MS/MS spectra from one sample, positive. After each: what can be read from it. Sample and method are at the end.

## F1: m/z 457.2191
- 70.0655 <0.54> "C4H8N+"
- 72.0811 <0.74> "C4H10N+"
- 75.0443 <0.06> "C3H7O2+"
- 84.0446 <0.06> "C4H6NO+"
- 84.0810 <0.12> "C5H10N+"
- 85.0286 <0.06> "C4H5O2+"
- 86.0966 <0.96> "C5H12N+"
- 87.0999 <0.06>
- 107.0494 <0.06> "C7H7O+"
- 110.0714 <0.08>
- 111.0443 <0.33> "C6H7O2+"
- 116.0708 <0.30> "C5H10NO2+"
- 120.0810 <0.13> "C8H10N+"
- 121.0650 <0.14> "C8H9O+"
- 129.1026 <0.14> "C6H13N2O+"
- 132.1022 <0.08> "C6H14NO2+"
- 136.0762 <0.69> "C8H10NO+"
- 143.1182 <0.06> "C7H15N2O+"
- 150.0918 <0.07> "C9H12NO+"
- 155.0706 <0.14> "C8H11O3+"
- 156.0770 <0.06>
- 160.0759 <0.06> "C10H10NO+"
- 178.0866 <1.00> "C10H12NO2+"
- 179.0900 <0.13>
- 180.1022 <0.15> "C10H14NO2+"
- 187.0968 <0.19> "C9H15O4+"
- 205.1339 <0.06> "C12H17N2O+"
- 206.1180 <0.17> "C12H16NO2+"
- 215.1392 <0.38> "C10H19N2O3+"
- 229.1549 <0.25> "C11H21N2O3+"
- 243.1340 <0.17> "C11H19N2O4+"
- 295.1654 <0.16> "C15H23N2O4+"
- 303.1708 <0.07> "C17H23N2O3+"
- 337.1762 <0.35> "C17H25N2O5+"
- 338.1791 <0.08>
- 373.1758 <0.07> "C20H25N2O5+"
Annotation?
Likely formula C21H32N2O9 ([M+H]+, ion C21H33N2O9+). RT 2.6 min.

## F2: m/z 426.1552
- 70.0655 <0.04> "C4H8N+"
- 72.0811 <0.01> "C4H10N+"
- 84.0809 <0.01> "C5H10N+"
- 86.0966 <0.02> "C5H12N+"
- 104.0530 <0.01>
- 116.0708 <0.01> "C5H10NO2+"
- 120.0809 <0.01> "C8H10N+"
- 121.0648 <0.01>
- 123.0443 <0.01> "C7H7O2+"
- 136.0762 <0.01> "C8H10NO+"
- 146.0638 <0.01>
- 149.0600 <0.11> "C9H9O2+"
- 150.0552 <0.06> "C8H8NO2+"
- 150.0632 <0.01>
- 226.0864 <0.01> "C14H12NO2+"
- 233.1284 <0.01>
- 242.0812 <0.06> "C14H12NO3+"
- 243.0847 <0.01>
- 254.0813 <0.17> "C15H12NO3+"
- 255.0847 <0.03>
- 259.0840 <0.02> "C14H13NO4+•"
- 260.0919 <0.08> "C14H14NO4+"
- 261.0954 <0.02>
- 267.0893 <0.01>
- 272.0919 <0.10> "C15H14NO4+"
- 273.0961 <0.02>
- 284.0919 <0.01> "C16H14NO4+"
- 285.0997 <0.04> "C16H15NO4+•"
- 286.1033 <0.01>
- 302.1023 <0.04> "C16H16NO5+"
- 303.1060 <0.01>
- 390.1337 <0.03> "C23H20NO5+"
- 391.1379 <0.01>
- 408.1443 <0.08> "C23H22NO6+"
- 409.1480 <0.02>
- 426.1549 <1.00> "precursor"
Which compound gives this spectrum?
Tentative composition C23H24NO7+. RT 2.7 min.

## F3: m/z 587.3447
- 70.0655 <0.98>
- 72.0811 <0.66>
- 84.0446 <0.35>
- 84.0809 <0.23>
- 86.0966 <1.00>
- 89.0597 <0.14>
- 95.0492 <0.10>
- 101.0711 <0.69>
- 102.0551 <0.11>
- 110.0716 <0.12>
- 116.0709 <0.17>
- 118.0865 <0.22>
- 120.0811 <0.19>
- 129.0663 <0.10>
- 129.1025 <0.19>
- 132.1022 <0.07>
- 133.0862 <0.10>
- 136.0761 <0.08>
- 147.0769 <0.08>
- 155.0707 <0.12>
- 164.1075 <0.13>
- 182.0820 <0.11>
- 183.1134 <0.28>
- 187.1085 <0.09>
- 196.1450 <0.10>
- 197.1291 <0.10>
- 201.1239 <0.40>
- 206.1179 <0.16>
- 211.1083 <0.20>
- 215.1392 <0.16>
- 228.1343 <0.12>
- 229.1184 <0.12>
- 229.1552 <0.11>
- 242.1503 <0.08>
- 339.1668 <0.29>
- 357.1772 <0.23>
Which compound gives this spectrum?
Small ions: 164.1075 C10H14NO+, 155.0707 C8H11O3+, 147.0769 C5H11N2O3+, 136.0761 C8H10NO+, 133.0862 C6H13O3+, 132.1022 C6H14NO2+, 129.1025 C6H13N2O+, 129.0663 C5H9N2O2+, 120.0811 C8H10N+, 118.0865 C5H12NO2+, 116.0709 C5H10NO2+, 110.0716 C5H8N3+, 102.0551 C4H8NO2+, 101.0711 C4H9N2O+, 95.0492 C6H7O+, 89.0597 C4H9O2+, 86.0966 C5H12N+, 84.0809 C5H10N+, 84.0446 C4H6NO+, 72.0811 C4H10N+, 70.0655 C4H8N+. Often a marker: 120.0811 (phenylalanine immonium), 86.0966 (leucine or isoleucine immonium), 84.0809 (lysine or pipecolate immonium); isomers are possible. Tentative formulas, best first: C31H47N4O7+ 0.34. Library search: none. RT 2.7 min.

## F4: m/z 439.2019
- 58.0656 <0.58> "C3H8N+"
- 60.0448 <0.03>
- 70.0655 <0.09> "C4H8N+"
- 72.0811 <0.07> "C4H10N+"
- 86.0966 <0.04> "C5H12N+"
- 89.0599 <0.03>
- 120.0809 <0.02>
- 131.0733 <0.03>
- 136.0762 <0.02>
- 145.0975 <0.12> "C6H13N2O2+"
- 147.0444 <0.09> "C9H7O2+"
- 173.0925 <0.17> "C7H13N2O3+"
- 188.1313 <0.12> "C12H16N2+•"
- 201.0552 <0.04>
- 204.1024 <0.07> "C12H14NO2+"
- 206.1181 <0.06> "C12H16NO2+"
- 229.1550 <0.05> "C11H21N2O3+"
- 256.0605 <0.02>
- 267.1164 <1.00> "C13H19N2O2S+"
- 268.1198 <0.15>
- 269.1119 <0.02>
- 294.2176 <0.04> "C16H28N3O2+"
- 354.1484 <0.08> "C16H24N3O4S+"
- 439.2008 <0.03> "precursor"
What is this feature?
[M+H]+ of C20H30N4O5S; probably CC(C)(N)C(=O)NC(CO)C(=O)N1CCC2(CC1)CN(S(C)(=O)=O)c1ccccc12 or a near isomer. RT 2.7 min.
Candidates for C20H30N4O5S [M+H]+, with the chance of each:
  70% CC(C)(N)C(=O)NC(CO)C(=O)N1CCC2(CC1)CN(S(C)(=O)=O)c1ccccc12
  30% other

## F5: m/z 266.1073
- 59.0496 <0.03>
- 70.0654 <0.03>
- 72.0812 <0.10> "C4H10N+"
- 95.0857 <0.05> "C7H11+"
- 107.0493 <0.07> "C7H7O+"
- 120.0811 <0.23> "C8H10N+"
- 121.0649 <0.04> "C8H9O+"
- 121.0844 <0.05>
- 122.0715 <0.03>
- 125.0711 <0.03>
- 131.0860 <0.05>
- 144.0811 <0.06>
- 145.1015 <0.04>
- 147.1171 <0.03>
- 159.0806 <0.08>
- 162.0550 <0.03>
- 166.0866 <0.04>
- 182.0500 <1.00> "C6H8N5S+"
- 183.0538 <0.04>
- 185.0967 <0.03>
- 187.0760 <0.04>
- 194.0503 <0.04>
- 204.0789 <0.04>
- 207.1018 <0.03>
- 219.1020 <0.03>
- 220.0972 <0.04>
- 231.0700 <0.07> "C11H11N4S+"
- 231.1019 <0.04>
- 231.1384 <0.03>
- 248.0967 <0.21> "C11H14N5S+"
- 249.1122 <0.44>
- 249.1490 <0.04>
- 250.0531 <0.04>
- 250.1157 <0.03>
- 250.1918 <0.08>
- 266.1072 <0.70> "precursor"
What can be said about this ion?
Tentatively CSc1nc(NCC=C(C)CO)c2[nH]cnc2n1 (C11H15N5OS, [M+H]+). Likely class: Imidazopyrimidines. A better scan would help confirm this. RT 2.8 min.
Candidates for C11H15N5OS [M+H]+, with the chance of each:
  67% CSc1nc(NCC=C(C)CO)c2[nH]cnc2n1
  33% other

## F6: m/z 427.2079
- 70.0655 <0.18> "C4H8N+"
- 72.0812 <0.15> "C4H10N+"
- 84.0810 <0.09> "C5H10N+"
- 85.0287 <0.04> "C4H5O2+"
- 86.0966 <0.22> "C5H12N+"
- 91.0543 <0.03>
- 91.8895 <0.03>
- 104.0530 <0.04>
- 105.0701 <0.05> "C8H9+"
- 110.0715 <0.05>
- 116.0709 <0.22> "C5H10NO2+"
- 118.0865 <0.05> "C5H12NO2+"
- 120.0811 <0.62> "C8H10N+"
- 121.0843 <0.04>
- 124.0761 <0.03>
- 130.0867 <0.04> "C6H12NO2+"
- 134.0968 <0.12> "C9H12N+"
- 136.0760 <0.04>
- 144.0813 <0.08> "C10H10N+"
- 152.1071 <0.04> "C9H14NO+"
- 154.0865 <0.23> "C8H12NO2+"
- 160.0971 <0.03>
- 162.0915 <1.00> "C10H12NO+"
- 163.0947 <0.11>
- 166.0868 <0.04> "C9H12NO2+"
- 180.1024 <0.06> "C10H14NO2+"
- 196.0964 <0.03>
- 198.0920 <0.03>
- 219.1496 <0.03>
- 261.1597 <0.07> "C15H21N2O2+"
- 265.1546 <0.17> "C14H21N2O3+"
- 285.1263 <0.07>
- 307.1655 <0.39> "C16H23N2O4+"
- 308.1680 <0.06>
- 309.1794 <0.08>
- 343.1658 <0.09> "C19H23N2O4+"
Which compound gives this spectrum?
Tentative composition C20H31N2O8+. RT 2.8 min.

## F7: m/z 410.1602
- 70.0655 <0.05> "C4H8N+"
- 72.0811 <0.01> "C4H10N+"
- 84.0809 <0.02> "C5H10N+"
- 86.0966 <0.03> "C5H12N+"
- 89.0597 <0.01>
- 91.8900 <0.01>
- 104.0530 <0.02>
- 110.0714 <0.01>
- 116.0708 <0.01> "C5H10NO2+"
- 120.0811 <0.04> "C8H10N+"
- 124.0762 <0.01> "C7H10NO+"
- 130.0657 <0.01> "C9H8N+"
- 133.0652 <0.01> "C9H9O+"
- 166.0868 <0.01> "C9H12NO2+"
- 169.1340 <0.01>
- 172.1153 <0.01>
- 177.1026 <0.01>
- 180.0480 <0.01>
- 180.1022 <0.02> "C10H14NO2+"
- 188.0712 <0.02> "C11H10NO2+"
- 189.0747 <0.01>
- 198.0587 <0.01>
- 217.1360 <0.03>
- 245.1295 <0.01>
- 251.1217 <0.01>
- 254.0816 <0.02> "C15H12NO3+"
- 259.0839 <0.01>
- 272.0922 <0.04> "C15H14NO4+"
- 273.0963 <0.01>
- 285.1006 <0.05> "C16H15NO4+•"
- 286.1037 <0.01>
- 374.1388 <0.03> "C23H20NO4+"
- 375.1436 <0.01>
- 392.1498 <0.13> "C23H22NO5+"
- 393.1526 <0.03>
- 410.1602 <1.00> "precursor"
Annotation?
Tentative composition C23H24NO6+. RT 3.0 min.

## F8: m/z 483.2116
- 70.0656 <0.05> "C4H8N+"
- 72.0811 <0.06> "C4H10N+"
- 84.0446 <0.16> "C4H6NO+"
- 86.0966 <0.16> "C5H12N+"
- 100.0759 <0.07> "C5H10NO+"
- 101.0711 <0.26> "C4H9N2O+"
- 107.0494 <0.07> "C7H7O+"
- 110.0715 <0.11> "C5H8N3+"
- 114.0917 <0.07> "C6H12NO+"
- 120.0811 <0.05> "C8H10N+"
- 156.0770 <0.08> "C6H10N3O2+"
- 171.1495 <0.05> "C9H19N2O+"
- 180.1023 <0.09> "C10H14NO2+"
- 197.1290 <0.19> "C10H17N2O2+"
- 206.1180 <0.85> "C12H16NO2+"
- 207.0922 <0.26> "C14H11N2+"
- 207.1216 <0.04>
- 208.0957 <0.07>
- 225.1233 <0.05> "C11H17N2O3+"
- 229.0742 <0.05> "C14H10N2Na+"
- 242.1500 <0.10> "C11H20N3O3+"
- 243.1339 <0.06> "C10H16N6Na+"
- 249.1212 <0.18> "C11H18N2NaO3+"
- 277.1913 <0.19>
- 318.2179 <0.63>
- 319.2019 <0.07>
- 319.2214 <0.06>
- 336.2282 <0.20>
- 353.1829 <0.10> "C17H24N5NaO2+•"
- 426.1919 <0.31>
- 427.1957 <0.09>
- 440.1947 <0.22>
- 441.1993 <0.06>
- 455.2058 <0.85>
- 456.2090 <0.28>
- 483.2120 <1.00> "precursor"
Annotation?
Tentative composition C25H28N6NaO3+. Another ion of the same compound would help confirm this. RT 3.1 min.

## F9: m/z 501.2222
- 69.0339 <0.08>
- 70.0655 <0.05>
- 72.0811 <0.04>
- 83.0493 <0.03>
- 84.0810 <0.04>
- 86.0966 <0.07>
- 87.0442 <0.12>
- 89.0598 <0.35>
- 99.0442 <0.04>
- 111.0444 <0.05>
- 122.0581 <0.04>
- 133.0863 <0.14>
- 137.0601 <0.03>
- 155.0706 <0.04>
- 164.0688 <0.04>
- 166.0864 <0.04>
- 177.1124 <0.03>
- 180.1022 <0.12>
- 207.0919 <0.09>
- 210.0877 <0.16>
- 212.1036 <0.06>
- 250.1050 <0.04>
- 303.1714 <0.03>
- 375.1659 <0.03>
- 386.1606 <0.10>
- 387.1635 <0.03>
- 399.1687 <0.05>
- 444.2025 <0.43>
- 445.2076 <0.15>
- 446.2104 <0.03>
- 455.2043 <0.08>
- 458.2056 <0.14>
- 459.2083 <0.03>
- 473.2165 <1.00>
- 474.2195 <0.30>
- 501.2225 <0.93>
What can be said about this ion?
Likely formula C25H30N6O4 ([M+Na]+, ion C25H30N6NaO4+). RT 3.1 min.

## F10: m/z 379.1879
- 70.0655 <0.03>
- 82.0653 <0.24> "C5H8N+"
- 86.0966 <0.03>
- 100.0758 <0.62> "C5H10NO+"
- 101.0793 <0.03>
- 116.0709 <0.04> "C5H10NO2+"
- 121.0651 <0.14> "C8H9O+"
- 123.0444 <0.27> "C7H7O2+"
- 124.0762 <0.02>
- 149.0600 <0.28> "C9H9O2+"
- 180.1024 <0.04> "C10H14NO2+"
- 195.0924 <0.03>
- 207.0921 <1.00> "C14H11N2+"
- 207.1129 <0.02>
- 208.0957 <0.14>
- 224.1184 <0.09> "C14H14N3+"
- 235.0980 <0.08> "C14H11N4+"
- 379.1882 <0.12> "precursor"
What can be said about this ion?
Tentative composition C20H23N6O2+. RT 3.1 min.
Candidates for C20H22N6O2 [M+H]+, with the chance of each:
  13% NC1(C(=O)NCc2ccc(-c3ccccc3-c3nn[nH]n3)cc2)CCC(O)C1 (in silico)
  87% other

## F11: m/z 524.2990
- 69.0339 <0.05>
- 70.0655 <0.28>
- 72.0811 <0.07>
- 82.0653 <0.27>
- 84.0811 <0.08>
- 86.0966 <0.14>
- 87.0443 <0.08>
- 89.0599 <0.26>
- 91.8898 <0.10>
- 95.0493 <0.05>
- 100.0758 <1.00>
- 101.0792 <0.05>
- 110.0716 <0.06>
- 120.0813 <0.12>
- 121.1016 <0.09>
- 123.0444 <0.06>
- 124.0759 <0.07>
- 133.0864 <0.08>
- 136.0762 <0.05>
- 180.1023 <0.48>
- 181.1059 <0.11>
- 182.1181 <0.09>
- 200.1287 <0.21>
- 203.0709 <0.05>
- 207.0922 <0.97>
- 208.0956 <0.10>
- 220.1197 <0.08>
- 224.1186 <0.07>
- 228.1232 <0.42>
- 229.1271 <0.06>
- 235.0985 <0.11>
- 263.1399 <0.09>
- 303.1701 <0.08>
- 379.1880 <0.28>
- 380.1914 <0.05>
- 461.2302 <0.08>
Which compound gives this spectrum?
Small ions: 136.0762 C8H10NO+, 133.0864 C6H13O3+, 124.0759 C7H10NO+, 123.0444 C7H7O2+, 121.1016 C9H13+, 120.0813 C8H10N+, 110.0716 C5H8N3+, 100.0758 C5H10NO+, 95.0493 C6H7O+, 89.0599 C4H9O2+, 87.0443 C4H7O2+, 86.0966 C5H12N+, 84.0811 C5H10N+, 82.0653 C5H8N+, 72.0811 C4H10N+, 70.0655 C4H8N+. Often a marker: 89.0599 (polyethylene glycol unit), 70.0655 (proline immonium); isomers are possible. No formula scored well. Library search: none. RT 3.1 min.

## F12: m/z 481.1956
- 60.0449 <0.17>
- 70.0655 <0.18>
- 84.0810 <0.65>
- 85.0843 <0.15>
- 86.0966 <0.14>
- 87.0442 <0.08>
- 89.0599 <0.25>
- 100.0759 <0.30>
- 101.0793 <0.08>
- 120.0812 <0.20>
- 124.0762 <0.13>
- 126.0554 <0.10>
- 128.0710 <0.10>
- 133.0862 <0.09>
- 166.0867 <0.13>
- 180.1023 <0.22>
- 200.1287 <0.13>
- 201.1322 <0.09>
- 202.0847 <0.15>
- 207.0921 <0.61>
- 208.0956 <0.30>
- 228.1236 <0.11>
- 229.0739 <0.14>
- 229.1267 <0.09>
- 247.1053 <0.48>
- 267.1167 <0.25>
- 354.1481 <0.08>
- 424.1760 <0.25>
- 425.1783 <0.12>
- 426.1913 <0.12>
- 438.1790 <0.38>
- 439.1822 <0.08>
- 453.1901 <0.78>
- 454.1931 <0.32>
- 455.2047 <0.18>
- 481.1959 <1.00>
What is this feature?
Small ions: 166.0867 C9H12NO2+, 133.0862 C6H13O3+, 128.0710 C6H10NO2+, 126.0554 C6H8NO2+, 124.0762 C7H10NO+, 120.0812 C8H10N+, 100.0759 C5H10NO+, 89.0599 C4H9O2+, 87.0442 C4H7O2+, 86.0966 C5H12N+, 84.0810 C5H10N+, 70.0655 C4H8N+, 60.0449 C2H6NO+. Often a marker: 120.0812 (phenylalanine immonium), 89.0599 (polyethylene glycol unit), 86.0966 (leucine or isoleucine immonium); isomers are possible. No formula scored well. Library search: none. RT 3.2 min.

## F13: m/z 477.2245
- 82.0653 <0.29> "C5H8N+"
- 84.0810 <0.18> "C5H10N+"
- 89.0598 <0.07>
- 99.0442 <0.14> "C5H7O2+"
- 100.0758 <1.00> "C5H10NO+"
- 101.0792 <0.05>
- 133.0865 <0.03>
- 162.0915 <0.08> "C10H12NO+"
- 180.0813 <0.04> "C13H10N+"
- 180.1023 <0.20> "C10H14NO2+"
- 190.0655 <0.03>
- 198.1131 <0.24> "C10H16NO3+"
- 199.1165 <0.03>
- 200.1287 <0.07> "C10H18NO3+"
- 207.0921 <0.70> "C14H11N2+"
- 208.0960 <0.12>
- 224.1184 <0.06> "C14H14N3+"
- 226.1075 <0.07> "C11H16NO4+"
- 228.1233 <0.07> "C11H18NO4+"
- 235.0981 <0.52> "C14H11N4+"
- 236.1017 <0.06>
- 252.1245 <0.06>
- 305.1285 <0.02>
- 363.1939 <0.02>
- 459.2148 <0.02>
Which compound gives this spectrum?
Tentative composition C25H29N6O4+. RT 3.2 min.

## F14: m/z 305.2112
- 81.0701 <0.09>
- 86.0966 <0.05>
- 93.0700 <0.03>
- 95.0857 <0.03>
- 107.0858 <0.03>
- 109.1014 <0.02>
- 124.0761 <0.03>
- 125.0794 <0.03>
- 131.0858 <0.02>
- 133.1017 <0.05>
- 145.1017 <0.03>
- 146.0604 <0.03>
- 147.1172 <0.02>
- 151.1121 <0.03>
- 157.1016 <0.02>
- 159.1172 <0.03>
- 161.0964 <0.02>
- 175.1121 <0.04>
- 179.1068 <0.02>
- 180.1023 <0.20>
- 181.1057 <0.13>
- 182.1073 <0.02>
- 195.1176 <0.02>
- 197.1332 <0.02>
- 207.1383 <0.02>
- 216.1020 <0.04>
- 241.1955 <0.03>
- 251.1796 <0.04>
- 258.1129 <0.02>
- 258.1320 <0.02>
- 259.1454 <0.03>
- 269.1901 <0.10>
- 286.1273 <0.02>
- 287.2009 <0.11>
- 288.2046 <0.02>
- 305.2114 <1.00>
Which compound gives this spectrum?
Losses from the precursor: H2O to 287.2009, 2 H2O to 269.1901, 3 H2O to 251.1796, CH2O2 + H2O to 241.1955. Small ions: 159.1172 C12H15+, 157.1016 C12H13+, 151.1121 C10H15O+, 147.1172 C11H15+, 145.1017 C11H13+, 133.1017 C10H13+, 131.0858 C10H11+, 109.1014 C8H13+, 107.0858 C8H11+, 95.0857 C7H11+, 93.0700 C7H9+, 86.0966 C5H12N+, 81.0701 C6H9+. Often a marker: 86.0966 (leucine or isoleucine immonium); isomers are possible. No formula scored well. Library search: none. RT 3.3 min.

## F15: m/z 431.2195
- 70.0655 <0.02>
- 72.0811 <0.02>
- 86.0966 <0.06> "C5H12N+"
- 124.0760 <0.03>
- 159.0920 <0.03>
- 166.0867 <0.06> "C9H12NO2+"
- 179.1183 <0.03>
- 180.0810 <0.03>
- 180.1022 <0.06> "C10H14NO2+"
- 193.0978 <0.15> "C10H13N2O2+"
- 197.1292 <0.13> "C10H17N2O2+"
- 206.0845 <0.03>
- 207.0922 <1.00> "C14H11N2+"
- 208.0957 <0.15>
- 235.0980 <0.02>
- 255.1496 <0.02>
- 263.1756 <0.06>
- 272.1762 <0.04> "C16H22N3O+"
- 289.1547 <0.02>
- 301.1544 <0.05>
- 303.1701 <0.02>
- 306.0972 <0.04>
- 307.1286 <0.03>
- 307.1652 <0.05>
- 308.1138 <0.04>
- 308.1735 <0.23>
- 309.1764 <0.02>
- 319.1665 <0.04> "C18H19N6+"
- 431.2197 <0.09> "precursor"
Which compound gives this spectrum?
Tentative composition C24H27N6O2+. RT 3.3 min.

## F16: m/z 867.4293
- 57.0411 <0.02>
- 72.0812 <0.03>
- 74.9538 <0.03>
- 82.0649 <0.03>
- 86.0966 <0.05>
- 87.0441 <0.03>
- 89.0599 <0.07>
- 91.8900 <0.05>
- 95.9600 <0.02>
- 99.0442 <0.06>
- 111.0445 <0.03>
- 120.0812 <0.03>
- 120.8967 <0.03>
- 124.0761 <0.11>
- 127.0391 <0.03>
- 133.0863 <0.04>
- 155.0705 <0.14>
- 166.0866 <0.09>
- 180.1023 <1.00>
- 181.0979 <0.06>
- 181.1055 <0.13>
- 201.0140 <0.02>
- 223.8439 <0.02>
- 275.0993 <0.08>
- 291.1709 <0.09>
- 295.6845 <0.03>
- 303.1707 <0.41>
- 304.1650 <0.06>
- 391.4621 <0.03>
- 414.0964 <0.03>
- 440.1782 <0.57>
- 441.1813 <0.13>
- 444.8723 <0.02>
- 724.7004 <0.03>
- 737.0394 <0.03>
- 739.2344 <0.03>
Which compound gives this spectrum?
Small ions: 166.0866 C9H12NO2+, 155.0705 C8H11O3+, 124.0761 C7H10NO+, 99.0442 C5H7O2+, 89.0599 C4H9O2+. No formula scored well. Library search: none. RT 3.4 min.

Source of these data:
Sample origin: Homo sapiens
Acquired on: Q Exactive
Preparation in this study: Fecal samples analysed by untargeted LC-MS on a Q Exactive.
This injection: material: feces; clinical group: inflammatory bowel disease
Project: IBD Stool Samples Metabolomics
Keywords: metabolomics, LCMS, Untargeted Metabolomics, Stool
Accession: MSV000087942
